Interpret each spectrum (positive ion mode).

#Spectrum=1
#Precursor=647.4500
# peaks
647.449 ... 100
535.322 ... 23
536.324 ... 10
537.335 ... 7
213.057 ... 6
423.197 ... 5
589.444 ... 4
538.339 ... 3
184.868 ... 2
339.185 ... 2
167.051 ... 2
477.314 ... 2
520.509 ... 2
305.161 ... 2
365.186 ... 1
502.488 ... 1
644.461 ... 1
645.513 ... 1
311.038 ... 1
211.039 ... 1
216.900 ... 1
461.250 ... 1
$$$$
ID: Best ion formula, uncertain: C36H64NaO8+. This scan alone may not settle the call. Retention 10.1 min.

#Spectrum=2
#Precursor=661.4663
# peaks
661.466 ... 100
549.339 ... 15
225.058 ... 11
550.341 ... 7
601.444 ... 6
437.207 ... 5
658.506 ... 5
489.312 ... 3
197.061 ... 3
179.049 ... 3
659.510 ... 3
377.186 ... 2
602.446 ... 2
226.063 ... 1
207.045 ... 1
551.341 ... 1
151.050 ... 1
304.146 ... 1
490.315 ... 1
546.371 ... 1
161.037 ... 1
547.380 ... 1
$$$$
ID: Best ion formula, uncertain: C37H66NaO8+. Retention 10.2 min.

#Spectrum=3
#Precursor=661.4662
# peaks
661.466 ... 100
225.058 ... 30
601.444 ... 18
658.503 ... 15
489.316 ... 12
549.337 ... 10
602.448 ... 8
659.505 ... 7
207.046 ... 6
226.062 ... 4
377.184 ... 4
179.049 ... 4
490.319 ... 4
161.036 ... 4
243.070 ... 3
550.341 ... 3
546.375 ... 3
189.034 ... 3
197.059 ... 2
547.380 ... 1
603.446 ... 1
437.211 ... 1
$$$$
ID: Best ion formula, uncertain: C37H66NaO8+. Retention 10.2 min.

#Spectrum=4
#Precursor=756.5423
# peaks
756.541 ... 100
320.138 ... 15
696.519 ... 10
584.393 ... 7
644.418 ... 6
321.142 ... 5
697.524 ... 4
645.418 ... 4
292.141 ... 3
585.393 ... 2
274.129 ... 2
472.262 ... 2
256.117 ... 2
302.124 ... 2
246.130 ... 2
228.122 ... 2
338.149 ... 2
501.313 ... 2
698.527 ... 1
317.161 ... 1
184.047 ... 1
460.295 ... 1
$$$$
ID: Mass differences fit C2H4O2 to 696.519. Retention 10.3 min.

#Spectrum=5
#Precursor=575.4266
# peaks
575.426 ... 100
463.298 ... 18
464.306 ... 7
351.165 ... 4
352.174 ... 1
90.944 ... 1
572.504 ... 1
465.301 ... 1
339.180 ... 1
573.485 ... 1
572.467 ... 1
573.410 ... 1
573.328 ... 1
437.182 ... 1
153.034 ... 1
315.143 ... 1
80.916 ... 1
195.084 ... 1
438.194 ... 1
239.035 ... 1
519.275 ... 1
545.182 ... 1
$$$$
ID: Formula candidates: C42H55O+, score 0.11. Retention 10.4 min.

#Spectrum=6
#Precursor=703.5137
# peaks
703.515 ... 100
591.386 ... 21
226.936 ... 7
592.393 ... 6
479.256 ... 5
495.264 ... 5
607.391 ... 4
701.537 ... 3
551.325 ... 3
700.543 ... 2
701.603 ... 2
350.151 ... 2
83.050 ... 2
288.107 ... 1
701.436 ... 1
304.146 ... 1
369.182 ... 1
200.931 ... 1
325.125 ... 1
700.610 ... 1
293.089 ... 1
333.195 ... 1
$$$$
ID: Best ion formula, uncertain: C40H72NaO8+. Retention 10.9 min.

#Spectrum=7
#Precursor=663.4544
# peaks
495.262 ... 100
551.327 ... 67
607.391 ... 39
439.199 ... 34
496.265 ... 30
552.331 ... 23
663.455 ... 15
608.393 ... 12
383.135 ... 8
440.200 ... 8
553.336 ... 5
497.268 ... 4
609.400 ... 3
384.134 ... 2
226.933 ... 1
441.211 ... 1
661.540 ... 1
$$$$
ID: Ion formula C42H64O4P+; adduct and structure open. This scan alone may not settle the call. Retention 11.0 min.

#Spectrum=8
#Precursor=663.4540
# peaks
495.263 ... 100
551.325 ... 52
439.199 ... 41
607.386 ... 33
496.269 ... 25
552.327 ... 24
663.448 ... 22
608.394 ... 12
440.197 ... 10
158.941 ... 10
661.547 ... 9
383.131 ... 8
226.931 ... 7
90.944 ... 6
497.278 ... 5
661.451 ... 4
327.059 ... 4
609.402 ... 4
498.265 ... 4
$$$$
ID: Ion formula C42H64O4P+; adduct and structure open. This scan alone may not settle the call. Retention 11.1 min.

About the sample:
MS platform: maXis
This injection: run type: blank; method: C18 reverse phase, ESI positive, maXis
Dataset: Sarcophyton coral samples from Palau
Accession: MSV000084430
